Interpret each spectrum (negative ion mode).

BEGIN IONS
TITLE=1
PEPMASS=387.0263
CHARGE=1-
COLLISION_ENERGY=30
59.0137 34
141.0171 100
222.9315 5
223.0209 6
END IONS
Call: Likely salt cluster ion: C10H15O10Na4-. (p = 0.86). Elutes at 398 s.

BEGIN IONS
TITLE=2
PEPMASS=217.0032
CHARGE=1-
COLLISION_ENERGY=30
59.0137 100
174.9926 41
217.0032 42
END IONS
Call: Neutral losses: C2H2O to 174.9926. Fragments with one fitting formula: 59.0137 C2H3O2-. Tentative formulas, best first: C6H6N2O5P-, score 0.10. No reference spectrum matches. Elutes at 405 s.

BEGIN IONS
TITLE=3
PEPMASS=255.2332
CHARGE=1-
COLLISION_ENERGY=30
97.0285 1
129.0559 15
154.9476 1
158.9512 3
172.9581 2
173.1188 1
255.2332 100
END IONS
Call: Ion formula probably C16H31O2-. This spectrum alone may not be enough to confirm it. Elutes at 405 s.

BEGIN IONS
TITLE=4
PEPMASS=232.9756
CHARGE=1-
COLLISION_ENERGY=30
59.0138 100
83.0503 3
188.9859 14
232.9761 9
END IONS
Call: Neutral losses: CO2 to 188.9859. Fragments with one fitting formula: 59.0138 C2H3O2-. Tentative formulas, best first: C7H5O7S-, score 0.39. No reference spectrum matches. Elutes at 406 s.

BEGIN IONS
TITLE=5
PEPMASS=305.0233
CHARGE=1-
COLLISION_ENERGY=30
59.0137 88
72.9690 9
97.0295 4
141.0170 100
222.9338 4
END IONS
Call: Likely salt cluster ion: C8H12O8Na3-. (p = 0.96). Elutes at 407 s.

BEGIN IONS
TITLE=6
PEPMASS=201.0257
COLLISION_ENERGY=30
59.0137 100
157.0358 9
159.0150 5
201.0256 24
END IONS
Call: Tentative formulas, best first: C5H5N4O5-, score 0.28. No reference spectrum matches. Elutes at 407 s.

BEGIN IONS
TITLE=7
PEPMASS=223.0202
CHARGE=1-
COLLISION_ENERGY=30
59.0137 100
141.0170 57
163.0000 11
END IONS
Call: Likely salt cluster ion: C6H9O6Na2-. (p = 0.97). Elutes at 408 s.

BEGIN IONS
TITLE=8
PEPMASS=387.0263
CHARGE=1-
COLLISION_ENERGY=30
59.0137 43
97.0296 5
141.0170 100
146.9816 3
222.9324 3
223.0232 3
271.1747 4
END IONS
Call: Likely salt cluster ion: C10H15O10Na4-. (p = 0.86). Elutes at 408 s.

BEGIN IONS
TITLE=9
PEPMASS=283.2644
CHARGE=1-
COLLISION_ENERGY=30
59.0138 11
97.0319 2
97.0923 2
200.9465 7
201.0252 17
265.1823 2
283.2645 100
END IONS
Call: C18H35O2-; most likely C18H36O2 as [M-H]-. No structure assigned. Elutes at 408 s.

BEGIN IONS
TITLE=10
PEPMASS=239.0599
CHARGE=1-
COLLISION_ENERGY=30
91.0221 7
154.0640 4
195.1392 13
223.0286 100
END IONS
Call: Tentative formulas, best first: C8H15O6S-, score 0.88. If right, neutral C8H16O6S, [M-H]-. Under C8H15O6S-: fragments: 223.0286 C7H11O6S-, 91.0221 C3H7OS-. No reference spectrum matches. Elutes at 411 s.

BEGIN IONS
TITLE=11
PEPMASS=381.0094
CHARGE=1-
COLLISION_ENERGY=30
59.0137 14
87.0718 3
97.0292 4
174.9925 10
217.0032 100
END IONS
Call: Fragments with one fitting formula: 59.0137 C2H3O2-. Tentative formulas, best first: C11H13N2O9S2-, score 0.10. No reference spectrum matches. Elutes at 414 s.

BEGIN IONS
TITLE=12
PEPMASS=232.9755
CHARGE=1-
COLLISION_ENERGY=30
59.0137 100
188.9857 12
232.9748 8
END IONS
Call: Neutral losses: CO2 to 188.9857. Fragments with one fitting formula: 59.0137 C2H3O2-. Tentative formulas, best first: C7H5O7S-, score 0.32. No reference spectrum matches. Elutes at 417 s.

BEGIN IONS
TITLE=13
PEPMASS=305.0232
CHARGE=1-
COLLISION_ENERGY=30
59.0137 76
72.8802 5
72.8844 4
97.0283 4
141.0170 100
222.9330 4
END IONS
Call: Likely salt cluster ion: C8H12O8Na3-. (p = 0.96). Elutes at 418 s.

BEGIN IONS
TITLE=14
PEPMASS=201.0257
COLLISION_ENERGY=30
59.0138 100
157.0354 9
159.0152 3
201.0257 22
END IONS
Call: Tentative formulas, best first: C5H5N4O5-, score 0.15. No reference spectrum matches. Elutes at 418 s.

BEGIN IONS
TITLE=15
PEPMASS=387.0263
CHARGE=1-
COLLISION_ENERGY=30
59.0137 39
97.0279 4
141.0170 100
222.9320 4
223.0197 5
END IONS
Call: Likely salt cluster ion: C10H15O10Na4-. (p = 0.86). Elutes at 419 s.

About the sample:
Species: Mus musculus
Mass spectrometer: Thermo Q Exactive Plus Orbitrap
Strain: N2A Piezo1 knockout cell line
Method: negative ionization, reversed phase lipidomics
Material: Neuro2A cells
Time: 48 hours after transfection
Sample: chromatography: Reversed phase; Agilent InfinityLab Poroshell 120 EC-C18 (100 x 3mm,2.7um)
Title: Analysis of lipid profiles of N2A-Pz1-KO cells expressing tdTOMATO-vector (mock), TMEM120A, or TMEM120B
